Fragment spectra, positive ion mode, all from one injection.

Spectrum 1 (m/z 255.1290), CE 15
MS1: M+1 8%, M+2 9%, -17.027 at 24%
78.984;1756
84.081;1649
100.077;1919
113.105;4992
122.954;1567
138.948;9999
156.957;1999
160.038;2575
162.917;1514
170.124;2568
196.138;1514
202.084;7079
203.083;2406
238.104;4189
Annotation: No formula scored well. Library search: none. RT = 10.8 min

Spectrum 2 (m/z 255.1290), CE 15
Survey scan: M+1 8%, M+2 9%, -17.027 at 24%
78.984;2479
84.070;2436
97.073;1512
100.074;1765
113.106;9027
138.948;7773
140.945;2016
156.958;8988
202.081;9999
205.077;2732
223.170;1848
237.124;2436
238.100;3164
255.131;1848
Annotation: No formula scored well. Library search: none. RT = 10.8 min

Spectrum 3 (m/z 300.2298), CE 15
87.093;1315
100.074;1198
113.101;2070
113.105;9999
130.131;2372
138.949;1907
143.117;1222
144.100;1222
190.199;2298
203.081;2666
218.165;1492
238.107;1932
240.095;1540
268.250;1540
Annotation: No formula scored well. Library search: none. The spectrum may be mixed. RT = 10.8 min

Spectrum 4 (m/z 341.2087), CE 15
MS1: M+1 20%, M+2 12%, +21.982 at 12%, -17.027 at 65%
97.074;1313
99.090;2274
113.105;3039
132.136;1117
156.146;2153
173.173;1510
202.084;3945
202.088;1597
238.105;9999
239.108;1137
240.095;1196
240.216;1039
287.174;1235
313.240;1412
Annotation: No formula scored well. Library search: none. RT = 10.7 min

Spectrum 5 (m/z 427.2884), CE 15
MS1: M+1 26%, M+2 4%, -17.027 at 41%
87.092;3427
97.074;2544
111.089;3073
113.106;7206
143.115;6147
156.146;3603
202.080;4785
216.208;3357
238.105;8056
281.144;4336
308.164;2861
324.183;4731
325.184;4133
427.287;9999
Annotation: No formula scored well. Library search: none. RT = 10.8 min

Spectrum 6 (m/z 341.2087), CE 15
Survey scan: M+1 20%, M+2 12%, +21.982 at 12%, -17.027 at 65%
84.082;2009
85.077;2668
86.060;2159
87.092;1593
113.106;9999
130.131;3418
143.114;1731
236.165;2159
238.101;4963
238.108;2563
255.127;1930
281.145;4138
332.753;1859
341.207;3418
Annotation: No formula scored well. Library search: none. RT = 10.7 min

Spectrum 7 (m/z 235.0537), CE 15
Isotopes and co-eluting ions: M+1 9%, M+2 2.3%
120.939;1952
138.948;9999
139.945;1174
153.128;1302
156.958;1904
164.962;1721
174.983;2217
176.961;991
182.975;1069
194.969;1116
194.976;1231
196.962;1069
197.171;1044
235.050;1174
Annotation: No formula scored well. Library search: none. RT = 10.8 min

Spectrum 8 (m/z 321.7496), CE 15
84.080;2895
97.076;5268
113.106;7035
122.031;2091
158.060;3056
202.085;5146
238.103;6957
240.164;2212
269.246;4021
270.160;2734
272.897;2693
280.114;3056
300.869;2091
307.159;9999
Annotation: No formula scored well. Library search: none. The spectrum may be mixed. RT = 10.8 min

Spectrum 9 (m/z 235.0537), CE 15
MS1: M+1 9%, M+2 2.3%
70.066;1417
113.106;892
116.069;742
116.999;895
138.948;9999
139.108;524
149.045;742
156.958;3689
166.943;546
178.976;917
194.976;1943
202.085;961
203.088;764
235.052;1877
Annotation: No formula scored well. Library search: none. RT = 10.8 min

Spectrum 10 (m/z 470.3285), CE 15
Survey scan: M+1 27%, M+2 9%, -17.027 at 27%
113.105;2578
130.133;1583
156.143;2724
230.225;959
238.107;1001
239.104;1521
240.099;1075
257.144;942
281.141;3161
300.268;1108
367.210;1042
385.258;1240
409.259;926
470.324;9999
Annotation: No formula scored well. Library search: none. RT = 10.9 min

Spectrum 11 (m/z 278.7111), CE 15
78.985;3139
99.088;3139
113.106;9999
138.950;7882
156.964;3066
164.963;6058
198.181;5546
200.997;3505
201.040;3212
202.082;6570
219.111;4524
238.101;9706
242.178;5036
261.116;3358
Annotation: No formula scored well. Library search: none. The spectrum may be mixed. RT = 10.7 min

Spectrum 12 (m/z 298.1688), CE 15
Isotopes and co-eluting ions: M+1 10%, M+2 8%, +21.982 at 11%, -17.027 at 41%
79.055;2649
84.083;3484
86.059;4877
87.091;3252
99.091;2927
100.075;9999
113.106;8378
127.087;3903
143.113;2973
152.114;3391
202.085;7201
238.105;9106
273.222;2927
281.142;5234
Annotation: Neutral losses: NH3 to 281.142. No formula scored well. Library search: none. RT = 10.7 min

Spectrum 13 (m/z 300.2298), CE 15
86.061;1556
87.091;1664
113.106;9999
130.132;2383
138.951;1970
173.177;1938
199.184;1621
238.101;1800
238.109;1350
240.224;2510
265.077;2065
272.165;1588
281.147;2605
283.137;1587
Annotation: No formula scored well. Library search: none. The spectrum may be mixed. RT = 10.8 min

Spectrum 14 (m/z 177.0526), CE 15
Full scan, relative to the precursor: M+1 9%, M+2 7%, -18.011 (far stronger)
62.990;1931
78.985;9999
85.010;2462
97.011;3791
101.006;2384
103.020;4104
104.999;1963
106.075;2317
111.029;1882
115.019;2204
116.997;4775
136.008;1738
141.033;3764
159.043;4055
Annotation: No formula scored well. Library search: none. RT = 10.7 min

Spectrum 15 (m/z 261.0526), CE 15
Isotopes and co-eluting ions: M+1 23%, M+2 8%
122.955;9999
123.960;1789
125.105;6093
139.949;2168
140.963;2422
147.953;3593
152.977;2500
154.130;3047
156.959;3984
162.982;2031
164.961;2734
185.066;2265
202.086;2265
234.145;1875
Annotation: No formula scored well. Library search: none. RT = 10.9 min

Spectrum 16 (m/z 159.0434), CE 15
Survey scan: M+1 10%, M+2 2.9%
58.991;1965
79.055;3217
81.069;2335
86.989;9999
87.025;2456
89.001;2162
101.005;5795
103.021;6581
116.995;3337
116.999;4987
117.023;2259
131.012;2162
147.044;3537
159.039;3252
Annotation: Neutral losses: C2H4 to 131.012. No formula scored well. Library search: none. RT = 10.8 min

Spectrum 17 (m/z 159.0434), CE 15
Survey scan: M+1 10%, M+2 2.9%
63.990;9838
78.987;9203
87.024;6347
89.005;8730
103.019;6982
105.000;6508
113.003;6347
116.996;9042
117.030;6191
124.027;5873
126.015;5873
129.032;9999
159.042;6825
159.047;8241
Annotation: Neutral losses: CH2O to 129.032, C3H6 to 116.996. No formula scored well. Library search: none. RT = 10.8 min

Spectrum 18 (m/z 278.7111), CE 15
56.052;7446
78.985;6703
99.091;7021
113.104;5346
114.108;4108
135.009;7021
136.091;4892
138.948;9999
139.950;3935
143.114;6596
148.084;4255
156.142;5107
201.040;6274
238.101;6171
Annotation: No formula scored well. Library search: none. The spectrum may be mixed. RT = 10.7 min

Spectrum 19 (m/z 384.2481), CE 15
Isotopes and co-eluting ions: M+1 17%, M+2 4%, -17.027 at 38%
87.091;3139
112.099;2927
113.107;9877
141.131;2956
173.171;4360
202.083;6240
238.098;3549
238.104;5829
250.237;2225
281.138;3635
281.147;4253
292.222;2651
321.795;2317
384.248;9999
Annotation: Formula candidates: C19H34N3O5+ (score 0.45, explains 64%). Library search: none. RT = 10.9 min

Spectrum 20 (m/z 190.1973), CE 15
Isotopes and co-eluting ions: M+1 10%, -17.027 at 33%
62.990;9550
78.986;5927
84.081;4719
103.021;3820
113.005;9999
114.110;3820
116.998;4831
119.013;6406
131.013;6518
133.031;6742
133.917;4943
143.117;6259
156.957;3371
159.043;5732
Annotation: No formula scored well. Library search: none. RT = 10.9 min

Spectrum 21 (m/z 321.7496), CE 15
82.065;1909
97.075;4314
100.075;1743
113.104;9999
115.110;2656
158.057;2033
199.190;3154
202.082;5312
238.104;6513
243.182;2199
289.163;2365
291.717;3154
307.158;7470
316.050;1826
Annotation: No formula scored well. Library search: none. The spectrum may be mixed. RT = 10.8 min

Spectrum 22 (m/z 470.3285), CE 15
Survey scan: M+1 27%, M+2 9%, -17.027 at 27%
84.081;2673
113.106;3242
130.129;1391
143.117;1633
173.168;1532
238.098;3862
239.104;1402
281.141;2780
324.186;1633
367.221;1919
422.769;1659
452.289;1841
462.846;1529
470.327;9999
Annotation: No formula scored well. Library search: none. RT = 10.9 min

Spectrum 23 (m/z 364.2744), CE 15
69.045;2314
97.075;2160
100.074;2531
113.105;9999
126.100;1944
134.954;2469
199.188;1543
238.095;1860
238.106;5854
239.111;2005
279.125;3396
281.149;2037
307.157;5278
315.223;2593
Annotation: No formula scored well. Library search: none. The spectrum may be mixed. RT = 10.7 min

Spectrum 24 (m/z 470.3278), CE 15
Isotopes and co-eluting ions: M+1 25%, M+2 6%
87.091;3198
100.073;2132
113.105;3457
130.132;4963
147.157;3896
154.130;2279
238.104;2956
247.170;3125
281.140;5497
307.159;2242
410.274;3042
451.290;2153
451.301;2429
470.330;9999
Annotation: No formula scored well. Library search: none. RT = 10.7 min

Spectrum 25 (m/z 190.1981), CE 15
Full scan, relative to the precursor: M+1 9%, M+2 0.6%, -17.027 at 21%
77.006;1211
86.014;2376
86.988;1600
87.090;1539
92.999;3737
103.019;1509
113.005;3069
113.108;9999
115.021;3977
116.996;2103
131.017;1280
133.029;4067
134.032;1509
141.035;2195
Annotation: No formula scored well. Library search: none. RT = 10.7 min

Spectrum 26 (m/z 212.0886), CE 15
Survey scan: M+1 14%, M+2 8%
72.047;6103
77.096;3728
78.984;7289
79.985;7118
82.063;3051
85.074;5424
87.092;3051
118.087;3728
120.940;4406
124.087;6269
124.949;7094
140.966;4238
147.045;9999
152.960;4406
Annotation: No formula scored well. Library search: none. RT = 10.8 min

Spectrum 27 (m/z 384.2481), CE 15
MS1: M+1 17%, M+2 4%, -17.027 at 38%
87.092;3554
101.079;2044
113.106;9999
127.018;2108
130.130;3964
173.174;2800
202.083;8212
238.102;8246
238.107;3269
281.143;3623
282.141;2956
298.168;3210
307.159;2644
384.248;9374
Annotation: No formula scored well. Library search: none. RT = 10.9 min

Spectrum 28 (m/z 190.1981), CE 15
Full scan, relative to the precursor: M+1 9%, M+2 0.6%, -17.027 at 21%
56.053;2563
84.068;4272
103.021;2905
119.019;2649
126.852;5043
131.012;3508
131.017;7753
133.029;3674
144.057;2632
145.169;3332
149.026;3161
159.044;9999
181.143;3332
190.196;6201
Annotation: No formula scored well. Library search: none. RT = 10.7 min

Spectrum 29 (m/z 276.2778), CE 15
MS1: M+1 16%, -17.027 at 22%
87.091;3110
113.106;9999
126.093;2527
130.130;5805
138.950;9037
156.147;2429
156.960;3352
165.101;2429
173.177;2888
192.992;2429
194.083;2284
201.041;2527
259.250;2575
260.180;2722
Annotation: Neutral losses: NH3 to 259.250. No formula scored well. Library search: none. RT = 10.7 min

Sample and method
Mass spectrometer: Waters SYNAPT G2-S
